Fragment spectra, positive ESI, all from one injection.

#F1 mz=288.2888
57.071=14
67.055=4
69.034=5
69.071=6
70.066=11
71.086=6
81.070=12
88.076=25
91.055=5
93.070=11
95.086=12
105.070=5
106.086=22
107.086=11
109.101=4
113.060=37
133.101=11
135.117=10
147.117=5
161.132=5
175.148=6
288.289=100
Composition C17H38NO2+; not identified further. It comes off at 3.8 min.
Peak assignments: 57.071 C4H9+; 67.055 C5H7+; 69.034 C4H5O+; 69.071 C5H9+; 71.086 C5H11+; 81.070 C6H9+; 93.070 C7H9+; 95.086 C7H11+; 107.086 C8H11+; 109.101 C8H13+; 135.117 C10H15+; 288.289 C17H38NO2+ precursor

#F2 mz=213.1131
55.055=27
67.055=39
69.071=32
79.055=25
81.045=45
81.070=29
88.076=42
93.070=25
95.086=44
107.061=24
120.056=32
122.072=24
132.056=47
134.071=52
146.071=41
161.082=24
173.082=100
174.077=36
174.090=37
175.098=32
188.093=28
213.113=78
Best ion formula, uncertain: C12H13N4+. It comes off at 5.3 min.
Peak assignments: 55.055 C4H7+; 67.055 C5H7+; 69.071 C5H9+; 79.055 C6H7+; 81.045 C4H5N2+; 81.070 C6H9+; 93.070 C7H9+; 107.061 C6H7N2+; 120.056 C6H6N3+; 122.072 C6H8N3+; 132.056 C7H6N3+; 134.071 C7H8N3+; 146.071 C8H8N3+; 161.082 C8H9N4+; 173.082 C9H9N4+; 174.090 C9H10N4+•; 175.098 C9H11N4+; 213.113 C12H13N4+ precursor
Ranked candidates for C12H12N4 [M+H]+: 0.28 Chrysoidine G, Nc1ccc(N=Nc2ccccc2)c(N)c1; 0.72 not listed

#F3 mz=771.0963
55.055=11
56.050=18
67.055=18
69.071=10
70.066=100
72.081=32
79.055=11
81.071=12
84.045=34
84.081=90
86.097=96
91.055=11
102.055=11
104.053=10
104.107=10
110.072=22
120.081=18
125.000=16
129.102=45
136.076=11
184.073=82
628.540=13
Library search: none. No formula scored well. Low-mass fragments fit 120.081 C8H10N+, 110.072 C5H8N3+, 104.107 C5H14NO+, 102.055 C4H8NO2+, 91.055 C7H7+, 86.097 C5H12N+, 84.081 C5H10N+, 84.045 C4H6NO+, 81.071 C6H9+, 79.055 C6H7+, 72.081 C4H10N+, 70.066 C4H8N+, 69.071 C5H9+, 67.055 C5H7+, 56.050 C3H6N+, 55.055 C4H7+. Commonly read as 120.081 (phenylalanine immonium), 110.072 (histidine immonium), 84.081 (lysine or pipecolate immonium), though other structures fit. It comes off at 5.9 min.

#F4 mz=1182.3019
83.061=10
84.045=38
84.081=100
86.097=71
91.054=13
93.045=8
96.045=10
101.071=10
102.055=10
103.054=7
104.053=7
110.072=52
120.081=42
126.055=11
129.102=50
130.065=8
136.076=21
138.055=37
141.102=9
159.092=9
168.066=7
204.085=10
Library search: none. No formula scored well. Low-mass fragments fit 159.092 C10H11N2+, 130.065 C9H8N+, 120.081 C8H10N+, 110.072 C5H8N3+, 103.054 C8H7+, 102.055 C4H8NO2+, 101.071 C4H9N2O+, 96.045 C5H6NO+, 93.045 C5H5N2+, 91.054 C7H7+, 86.097 C5H12N+, 84.081 C5H10N+, 84.045 C4H6NO+, 83.061 C4H7N2+. Commonly read as 120.081 (phenylalanine immonium), 110.072 (histidine immonium), 84.081 (lysine or pipecolate immonium), though other structures fit. It comes off at 6.0 min.

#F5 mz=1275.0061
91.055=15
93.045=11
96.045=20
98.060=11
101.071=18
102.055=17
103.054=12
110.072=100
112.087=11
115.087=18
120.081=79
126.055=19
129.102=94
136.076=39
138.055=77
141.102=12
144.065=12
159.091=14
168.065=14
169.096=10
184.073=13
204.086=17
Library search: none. No formula scored well. Low-mass fragments fit 144.065 C6H10NO3+, 120.081 C8H10N+, 115.087 C5H11N2O+, 112.087 C5H10N3+, 110.072 C5H8N3+, 103.054 C8H7+, 102.055 C4H8NO2+, 101.071 C4H9N2O+, 98.060 C5H8NO+, 96.045 C5H6NO+, 93.045 C5H5N2+, 91.055 C7H7+. Commonly read as 120.081 (phenylalanine immonium), 110.072 (histidine immonium), though other structures fit. It comes off at 6.0 min.

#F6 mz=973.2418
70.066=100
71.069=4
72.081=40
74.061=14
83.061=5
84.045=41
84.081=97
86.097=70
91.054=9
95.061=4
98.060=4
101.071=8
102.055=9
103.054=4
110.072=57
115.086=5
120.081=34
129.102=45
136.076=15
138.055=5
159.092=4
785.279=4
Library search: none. No formula scored well. Low-mass fragments fit 120.081 C8H10N+, 110.072 C5H8N3+, 102.055 C4H8NO2+, 101.071 C4H9N2O+, 91.054 C7H7+, 86.097 C5H12N+, 84.081 C5H10N+, 84.045 C4H6NO+, 74.061 C3H8NO+, 72.081 C4H10N+, 70.066 C4H8N+. Commonly read as 120.081 (phenylalanine immonium), 110.072 (histidine immonium), 84.081 (lysine or pipecolate immonium), though other structures fit. It comes off at 6.1 min.

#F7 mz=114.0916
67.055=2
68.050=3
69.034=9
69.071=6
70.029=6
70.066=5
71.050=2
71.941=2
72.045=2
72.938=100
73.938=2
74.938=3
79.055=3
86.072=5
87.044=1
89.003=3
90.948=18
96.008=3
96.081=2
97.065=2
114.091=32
Best ion formula, uncertain: C6H12NO+. Some main peaks are unassigned, so the spectrum may be mixed. It comes off at 7.5 min.

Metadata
Organism: Mus musculus
MS platform: Q Exactive
Preparation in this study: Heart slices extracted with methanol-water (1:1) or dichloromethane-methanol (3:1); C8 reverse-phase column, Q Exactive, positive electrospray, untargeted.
Extract: methanol-water (1:1)
Latitude and longitude as deposited: 35.19 N, 97.44 W
Method: C8 column, positive mode, Q Exactive
Material: heart slices
Data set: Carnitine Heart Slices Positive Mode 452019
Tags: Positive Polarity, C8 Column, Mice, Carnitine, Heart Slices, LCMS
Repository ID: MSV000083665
